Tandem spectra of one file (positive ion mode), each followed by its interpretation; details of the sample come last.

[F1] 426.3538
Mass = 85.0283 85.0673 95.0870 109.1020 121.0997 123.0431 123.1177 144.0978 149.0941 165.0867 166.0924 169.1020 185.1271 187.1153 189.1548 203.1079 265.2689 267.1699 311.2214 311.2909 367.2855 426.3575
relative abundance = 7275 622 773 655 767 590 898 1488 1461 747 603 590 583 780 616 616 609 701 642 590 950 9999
Best ion formula, uncertain: C25H48NO4+. Retention 7.9 min.

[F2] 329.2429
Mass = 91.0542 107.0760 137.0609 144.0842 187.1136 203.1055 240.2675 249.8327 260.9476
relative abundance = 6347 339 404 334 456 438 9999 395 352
Best ion formula, uncertain: C20H34NaO2+. This ion alone may not settle the call. Some main peaks are unassigned, so the spectrum may be mixed. Retention 8.0 min.

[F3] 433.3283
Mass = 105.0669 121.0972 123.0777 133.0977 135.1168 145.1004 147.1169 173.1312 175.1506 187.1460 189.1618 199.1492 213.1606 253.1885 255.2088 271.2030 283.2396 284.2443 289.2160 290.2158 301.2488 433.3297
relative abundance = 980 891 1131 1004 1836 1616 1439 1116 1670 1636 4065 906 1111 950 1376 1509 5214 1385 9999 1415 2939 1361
The ion is C27H45O4+. This scan alone may not settle the call. Retention 7.9 min.

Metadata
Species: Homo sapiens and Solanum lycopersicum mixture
Mass spectrometer: maXis
This injection: serum percent: 0; extract: 70/30 methanol/water, SPE Oasis HLB; material: mixture of human serum (NIST SRM 1950), human fecal extracts and tomato seedling extract
Data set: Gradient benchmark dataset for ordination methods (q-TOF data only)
